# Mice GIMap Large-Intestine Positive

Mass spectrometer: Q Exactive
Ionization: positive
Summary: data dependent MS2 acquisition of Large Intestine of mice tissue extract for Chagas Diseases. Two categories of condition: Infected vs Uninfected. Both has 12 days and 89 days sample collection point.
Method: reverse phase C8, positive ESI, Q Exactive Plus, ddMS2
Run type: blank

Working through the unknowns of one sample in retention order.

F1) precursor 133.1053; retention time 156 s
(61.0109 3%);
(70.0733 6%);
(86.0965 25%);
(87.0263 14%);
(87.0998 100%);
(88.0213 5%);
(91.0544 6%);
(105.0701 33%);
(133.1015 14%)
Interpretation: The ion is C6H14NO2+. The selected precursor is its M+1 isotope peak.

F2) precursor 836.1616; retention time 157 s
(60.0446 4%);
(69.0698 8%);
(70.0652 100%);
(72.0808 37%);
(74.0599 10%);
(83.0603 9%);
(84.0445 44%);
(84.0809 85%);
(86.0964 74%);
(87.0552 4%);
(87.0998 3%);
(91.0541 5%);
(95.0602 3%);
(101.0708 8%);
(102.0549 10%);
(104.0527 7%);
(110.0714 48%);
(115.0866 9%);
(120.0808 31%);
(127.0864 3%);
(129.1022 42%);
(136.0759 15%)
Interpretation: Fragments with one fitting formula: 136.0759 C8H10NO+, 129.1022 C6H13N2O+, 120.0808 C8H10N+, 115.0866 C5H11N2O+, 110.0714 C5H8N3+, 102.0549 C4H8NO2+, 101.0708 C4H9N2O+, 86.0964 C5H12N+, 84.0809 C5H10N+, 84.0445 C4H6NO+, 83.0603 C4H7N2+, 74.0599 C3H8NO+, 72.0808 C4H10N+, 70.0652 C4H8N+, 69.0698 C5H9+. Possible markers: 120.0808 (phenylalanine immonium), 110.0714 (histidine immonium), 86.0964 (leucine or isoleucine immonium). Formula: undetermined. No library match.

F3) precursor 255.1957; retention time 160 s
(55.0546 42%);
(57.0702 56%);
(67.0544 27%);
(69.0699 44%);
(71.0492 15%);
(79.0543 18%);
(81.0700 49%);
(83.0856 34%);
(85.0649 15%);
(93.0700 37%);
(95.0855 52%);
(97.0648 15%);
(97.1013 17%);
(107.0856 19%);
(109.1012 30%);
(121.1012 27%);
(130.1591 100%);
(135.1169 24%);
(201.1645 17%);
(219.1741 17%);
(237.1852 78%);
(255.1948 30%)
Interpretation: The ion is C15H27O3+.
Peak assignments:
- 255.1948: C15H27O3+ precursor
- 237.1852: C15H25O2+
- 219.1741: C15H23O+
- 201.1645: C15H21+
- 135.1169: C10H15+
- 121.1012: C9H13+
- 109.1012: C8H13+
- 107.0856: C8H11+
- 97.1013: C7H13+
- 97.0648: C6H9O+
- 95.0855: C7H11+
- 93.0700: C7H9+
- 85.0649: C5H9O+
- 83.0856: C6H11+
- 81.0700: C6H9+
- 79.0543: C6H7+
- 71.0492: C4H7O+
- 69.0699: C5H9+
- 67.0544: C5H7+
- 57.0702: C4H9+
- 55.0546: C4H7+

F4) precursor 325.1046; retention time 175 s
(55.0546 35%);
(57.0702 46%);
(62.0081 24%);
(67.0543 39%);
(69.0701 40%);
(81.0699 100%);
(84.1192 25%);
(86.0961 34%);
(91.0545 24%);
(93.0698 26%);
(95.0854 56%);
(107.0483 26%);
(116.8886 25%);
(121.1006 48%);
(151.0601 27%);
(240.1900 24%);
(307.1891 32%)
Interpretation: Fragments with one fitting formula: 151.0601 C5H11O5+, 95.0854 C7H11+, 93.0698 C7H9+, 91.0545 C7H7+, 86.0961 C5H12N+, 81.0699 C6H9+, 69.0701 C5H9+, 67.0543 C5H7+, 57.0702 C4H9+, 55.0546 C4H7+. Possible markers: 91.0545 (benzyl or tropylium), 86.0961 (leucine or isoleucine immonium). Formula: undetermined. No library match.

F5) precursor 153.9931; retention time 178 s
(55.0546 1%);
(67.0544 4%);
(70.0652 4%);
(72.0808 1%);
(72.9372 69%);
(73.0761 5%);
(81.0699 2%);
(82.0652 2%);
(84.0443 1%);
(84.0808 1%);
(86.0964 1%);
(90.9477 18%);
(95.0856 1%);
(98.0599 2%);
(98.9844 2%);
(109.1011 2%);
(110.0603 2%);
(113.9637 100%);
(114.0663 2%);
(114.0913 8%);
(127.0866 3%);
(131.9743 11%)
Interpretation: Likely iron adduct ion: FeC3H6N4+.

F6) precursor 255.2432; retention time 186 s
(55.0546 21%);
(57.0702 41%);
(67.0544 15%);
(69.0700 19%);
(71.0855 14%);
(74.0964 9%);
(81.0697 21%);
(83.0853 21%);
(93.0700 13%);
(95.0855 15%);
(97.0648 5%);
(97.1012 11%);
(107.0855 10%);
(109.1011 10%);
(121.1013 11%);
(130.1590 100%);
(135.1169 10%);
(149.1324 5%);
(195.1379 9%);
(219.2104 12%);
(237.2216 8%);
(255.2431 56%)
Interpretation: C15H31N2O+; most likely C15H30N2O as [M+H]+. No structure assigned.
Peak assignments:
- 255.2431: C15H31N2O+ precursor
- 135.1169: C10H15+
- 130.1590: C8H20N+
- 121.1013: C9H13+
- 109.1011: C8H13+
- 107.0855: C8H11+
- 97.1012: C7H13+
- 97.0648: C6H9O+
- 95.0855: C7H11+
- 93.0700: C7H9+
- 83.0853: C6H11+
- 81.0697: C6H9+
- 74.0964: C4H12N+
- 71.0855: C5H11+
- 69.0700: C5H9+
- 67.0544: C5H7+
- 57.0702: C4H9+
- 55.0546: C4H7+

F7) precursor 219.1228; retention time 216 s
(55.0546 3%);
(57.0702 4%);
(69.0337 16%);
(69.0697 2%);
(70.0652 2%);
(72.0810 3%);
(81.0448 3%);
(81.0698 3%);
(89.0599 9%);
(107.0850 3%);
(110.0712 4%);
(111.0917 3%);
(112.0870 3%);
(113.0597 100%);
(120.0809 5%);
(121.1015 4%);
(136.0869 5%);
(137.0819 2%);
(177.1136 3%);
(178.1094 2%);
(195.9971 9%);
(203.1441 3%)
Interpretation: C10H19O5+; most likely C10H18O5 as [M+H]+. No structure assigned. This scan alone may not settle the call.
Peak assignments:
- 113.0597: C6H9O2+
- 89.0599: C4H9O2+
- 69.0337: C4H5O+

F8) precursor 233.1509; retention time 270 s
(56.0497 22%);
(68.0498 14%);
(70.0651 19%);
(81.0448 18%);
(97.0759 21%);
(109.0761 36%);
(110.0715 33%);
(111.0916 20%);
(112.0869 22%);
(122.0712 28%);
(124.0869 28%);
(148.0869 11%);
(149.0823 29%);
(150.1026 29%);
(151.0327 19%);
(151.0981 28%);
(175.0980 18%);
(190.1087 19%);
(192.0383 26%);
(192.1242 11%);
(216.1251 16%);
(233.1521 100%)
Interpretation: The ion is C11H17N6+. This scan alone may not settle the call.
Peak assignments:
- 233.1521: C11H17N6+ precursor
- 216.1251: C11H14N5+
- 192.1242: C9H14N5+
- 190.1087: C9H12N5+
- 175.0980: C9H11N4+
- 151.0981: C7H11N4+
- 150.1026: C8H12N3+
- 149.0823: C7H9N4+
- 148.0869: C8H10N3+
- 124.0869: C6H10N3+
- 122.0712: C6H8N3+
- 112.0869: C5H10N3+
- 111.0916: C6H11N2+
- 110.0715: C5H8N3+
- 109.0761: C6H9N2+
- 97.0759: C5H9N2+
- 81.0448: C4H5N2+
- 70.0651: C4H8N+
- 68.0498: C4H6N+
- 56.0497: C3H6N+

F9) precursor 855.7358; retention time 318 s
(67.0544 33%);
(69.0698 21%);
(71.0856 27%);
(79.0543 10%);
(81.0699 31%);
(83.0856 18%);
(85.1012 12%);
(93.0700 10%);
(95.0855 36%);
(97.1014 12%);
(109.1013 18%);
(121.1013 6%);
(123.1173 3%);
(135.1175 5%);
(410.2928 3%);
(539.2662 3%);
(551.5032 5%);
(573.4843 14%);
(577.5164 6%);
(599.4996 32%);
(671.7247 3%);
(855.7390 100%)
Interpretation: Fragments with one fitting formula: 123.1173 C9H15+, 121.1013 C9H13+, 109.1013 C8H13+, 97.1014 C7H13+, 95.0855 C7H11+, 93.0700 C7H9+, 85.1012 C6H13+, 83.0856 C6H11+, 81.0699 C6H9+, 79.0543 C6H7+, 71.0856 C5H11+, 69.0698 C5H9+, 67.0544 C5H7+. Formula: undetermined. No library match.

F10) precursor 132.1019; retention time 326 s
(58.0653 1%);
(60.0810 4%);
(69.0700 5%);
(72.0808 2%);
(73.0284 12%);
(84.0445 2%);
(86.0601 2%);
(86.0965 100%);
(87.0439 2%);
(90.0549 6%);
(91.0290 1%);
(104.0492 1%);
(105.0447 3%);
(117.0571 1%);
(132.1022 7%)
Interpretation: Tentatively Isoleucine, CCC(C)C(N)C(=O)O or a related isomer (C6H13NO2, [M+H]+). Class: Carboxylic acids and derivatives.
Possible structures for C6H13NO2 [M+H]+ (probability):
- Isoleucine, CCC(C)C(N)C(=O)O 26%
- Leucine, CC(C)CC(N)C(=O)O 9%
- Norleucine, CCCCC(N)C(=O)O 3%
- not listed 62%
Peak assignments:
- 132.1022: C6H14NO2+ precursor
- 90.0549: C3H8NO2+
- 86.0965: C5H12N+
- 73.0284: C3H5O2+
- 69.0700: C5H9+

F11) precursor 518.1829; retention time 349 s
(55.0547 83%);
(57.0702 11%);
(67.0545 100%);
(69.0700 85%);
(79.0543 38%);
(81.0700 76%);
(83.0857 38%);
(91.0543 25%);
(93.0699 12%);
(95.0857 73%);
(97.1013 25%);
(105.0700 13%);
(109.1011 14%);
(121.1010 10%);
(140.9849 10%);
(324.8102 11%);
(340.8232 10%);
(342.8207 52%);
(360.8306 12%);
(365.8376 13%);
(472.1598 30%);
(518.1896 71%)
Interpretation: Fragments with one fitting formula: 121.1010 C9H13+, 109.1011 C8H13+, 105.0700 C8H9+, 97.1013 C7H13+, 95.0857 C7H11+, 93.0699 C7H9+, 91.0543 C7H7+, 83.0857 C6H11+, 81.0700 C6H9+, 79.0543 C6H7+, 69.0700 C5H9+, 67.0545 C5H7+, 57.0702 C4H9+, 55.0547 C4H7+. Possible markers: 91.0543 (benzyl or tropylium). Ranked ion formulas (unconfirmed): C17H32N3O15+, score 0.11. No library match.

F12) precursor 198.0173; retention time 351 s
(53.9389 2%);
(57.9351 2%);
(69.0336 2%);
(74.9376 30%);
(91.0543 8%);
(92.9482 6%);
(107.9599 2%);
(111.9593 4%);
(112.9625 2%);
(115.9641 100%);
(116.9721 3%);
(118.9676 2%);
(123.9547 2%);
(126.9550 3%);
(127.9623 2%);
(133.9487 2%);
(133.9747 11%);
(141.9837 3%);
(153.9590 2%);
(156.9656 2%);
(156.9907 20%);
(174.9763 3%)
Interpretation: Likely inorganic or metal-containing ion.

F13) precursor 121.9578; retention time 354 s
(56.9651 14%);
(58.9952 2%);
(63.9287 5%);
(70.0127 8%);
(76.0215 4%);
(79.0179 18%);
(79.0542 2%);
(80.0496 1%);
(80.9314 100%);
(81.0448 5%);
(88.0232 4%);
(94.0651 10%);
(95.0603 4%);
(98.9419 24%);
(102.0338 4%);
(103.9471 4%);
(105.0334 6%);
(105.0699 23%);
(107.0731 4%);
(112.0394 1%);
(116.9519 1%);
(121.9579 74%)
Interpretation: Formula: undetermined. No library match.

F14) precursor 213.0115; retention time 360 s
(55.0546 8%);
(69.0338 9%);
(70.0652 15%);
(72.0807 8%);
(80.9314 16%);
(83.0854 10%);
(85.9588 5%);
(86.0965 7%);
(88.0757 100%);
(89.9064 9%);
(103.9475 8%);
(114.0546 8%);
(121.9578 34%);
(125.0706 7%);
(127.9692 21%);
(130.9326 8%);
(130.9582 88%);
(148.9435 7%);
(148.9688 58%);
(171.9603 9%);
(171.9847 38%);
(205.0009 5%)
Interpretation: Formula: undetermined. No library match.

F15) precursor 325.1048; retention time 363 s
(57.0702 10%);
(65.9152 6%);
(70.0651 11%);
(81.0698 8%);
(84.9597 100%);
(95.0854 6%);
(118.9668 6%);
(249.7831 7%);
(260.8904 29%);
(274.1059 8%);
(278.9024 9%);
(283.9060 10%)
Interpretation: Fragments with one fitting formula: 95.0854 C7H11+, 81.0698 C6H9+, 70.0651 C4H8N+, 57.0702 C4H9+. Formula: undetermined. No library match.

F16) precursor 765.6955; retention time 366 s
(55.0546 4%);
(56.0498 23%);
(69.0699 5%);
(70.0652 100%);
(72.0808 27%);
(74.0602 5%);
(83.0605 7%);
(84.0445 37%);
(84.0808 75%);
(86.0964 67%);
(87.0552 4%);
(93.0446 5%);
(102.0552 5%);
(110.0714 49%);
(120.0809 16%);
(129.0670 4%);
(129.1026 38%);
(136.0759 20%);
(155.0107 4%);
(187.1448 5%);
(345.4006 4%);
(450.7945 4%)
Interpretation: Fragments with one fitting formula: 136.0759 C8H10NO+, 129.1026 C6H13N2O+, 120.0809 C8H10N+, 110.0714 C5H8N3+, 86.0964 C5H12N+, 84.0808 C5H10N+, 84.0445 C4H6NO+, 83.0605 C4H7N2+, 72.0808 C4H10N+, 70.0652 C4H8N+, 56.0498 C3H6N+. Possible markers: 136.0759 (tyrosine immonium), 120.0809 (phenylalanine immonium), 110.0714 (histidine immonium). Formula: undetermined. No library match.

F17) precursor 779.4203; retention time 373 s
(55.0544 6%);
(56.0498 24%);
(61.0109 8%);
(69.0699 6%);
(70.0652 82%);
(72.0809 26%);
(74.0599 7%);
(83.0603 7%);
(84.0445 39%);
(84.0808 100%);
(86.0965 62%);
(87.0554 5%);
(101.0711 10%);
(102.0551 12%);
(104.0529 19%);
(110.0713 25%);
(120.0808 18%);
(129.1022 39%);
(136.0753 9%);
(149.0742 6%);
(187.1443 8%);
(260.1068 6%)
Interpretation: Fragments with one fitting formula: 136.0753 C8H10NO+, 129.1022 C6H13N2O+, 120.0808 C8H10N+, 110.0713 C5H8N3+, 102.0551 C4H8NO2+, 101.0711 C4H9N2O+, 86.0965 C5H12N+, 84.0808 C5H10N+, 84.0445 C4H6NO+, 83.0603 C4H7N2+, 74.0599 C3H8NO+, 72.0809 C4H10N+, 70.0652 C4H8N+, 69.0699 C5H9+, 56.0498 C3H6N+, 55.0544 C4H7+. Possible markers: 120.0808 (phenylalanine immonium), 110.0713 (histidine immonium), 86.0965 (leucine or isoleucine immonium). Formula: undetermined. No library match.

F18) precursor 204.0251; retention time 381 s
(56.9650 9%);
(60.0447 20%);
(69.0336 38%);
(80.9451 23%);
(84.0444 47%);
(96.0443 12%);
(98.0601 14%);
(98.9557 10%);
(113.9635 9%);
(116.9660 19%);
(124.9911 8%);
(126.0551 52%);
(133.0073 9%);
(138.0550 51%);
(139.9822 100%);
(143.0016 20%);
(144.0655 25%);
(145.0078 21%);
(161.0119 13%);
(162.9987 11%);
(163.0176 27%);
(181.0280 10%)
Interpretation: Fragments with one fitting formula: 96.0443 C5H6NO+, 84.0444 C4H6NO+, 69.0336 C4H5O+, 60.0447 C2H6NO+. Possible markers: 84.0444 (glutamate or glutamine fragment). Formula: undetermined. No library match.

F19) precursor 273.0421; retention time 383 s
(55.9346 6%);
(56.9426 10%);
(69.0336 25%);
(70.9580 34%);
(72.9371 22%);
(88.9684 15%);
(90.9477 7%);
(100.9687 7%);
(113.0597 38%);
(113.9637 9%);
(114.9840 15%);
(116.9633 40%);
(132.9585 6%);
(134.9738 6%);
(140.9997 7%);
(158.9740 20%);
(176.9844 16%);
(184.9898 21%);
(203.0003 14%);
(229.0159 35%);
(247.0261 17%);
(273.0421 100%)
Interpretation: Likely iron adduct ion: FeC10H17O5+.

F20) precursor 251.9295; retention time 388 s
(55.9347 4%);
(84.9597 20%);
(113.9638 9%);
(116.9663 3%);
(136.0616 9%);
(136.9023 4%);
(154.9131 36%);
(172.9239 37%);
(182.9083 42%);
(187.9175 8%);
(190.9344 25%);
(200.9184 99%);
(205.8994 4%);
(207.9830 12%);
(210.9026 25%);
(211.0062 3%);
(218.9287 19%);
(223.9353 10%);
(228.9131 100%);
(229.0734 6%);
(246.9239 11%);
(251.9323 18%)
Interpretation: Likely inorganic or metal-containing ion.

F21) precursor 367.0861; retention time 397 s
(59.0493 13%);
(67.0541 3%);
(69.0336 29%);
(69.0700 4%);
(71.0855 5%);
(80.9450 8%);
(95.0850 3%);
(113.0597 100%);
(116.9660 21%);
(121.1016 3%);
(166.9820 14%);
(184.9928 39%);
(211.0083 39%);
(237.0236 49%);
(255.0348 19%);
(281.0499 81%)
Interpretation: Fragments with one fitting formula: 113.0597 C6H9O2+, 69.0336 C4H5O+, 59.0493 C3H7O+. Formula: undetermined. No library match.

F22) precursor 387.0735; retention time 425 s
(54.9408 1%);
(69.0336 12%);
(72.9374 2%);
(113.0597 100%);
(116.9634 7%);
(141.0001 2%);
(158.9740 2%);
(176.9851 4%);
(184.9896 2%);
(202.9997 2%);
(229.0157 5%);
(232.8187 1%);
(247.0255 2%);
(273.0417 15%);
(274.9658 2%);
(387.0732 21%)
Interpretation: Fragments with one fitting formula: 113.0597 C6H9O2+, 69.0336 C4H5O+. Ranked ion formulas (unconfirmed): C15H16N4NaO5S+, score 0.18. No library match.

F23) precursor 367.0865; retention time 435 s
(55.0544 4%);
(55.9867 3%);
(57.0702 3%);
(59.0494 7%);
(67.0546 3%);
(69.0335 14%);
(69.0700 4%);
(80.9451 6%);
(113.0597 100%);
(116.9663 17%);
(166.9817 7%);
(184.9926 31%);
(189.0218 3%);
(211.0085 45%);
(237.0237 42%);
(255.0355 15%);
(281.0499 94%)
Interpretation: Fragments with one fitting formula: 113.0597 C6H9O2+, 69.0335 C4H5O+, 59.0494 C3H7O+. Formula: undetermined. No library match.
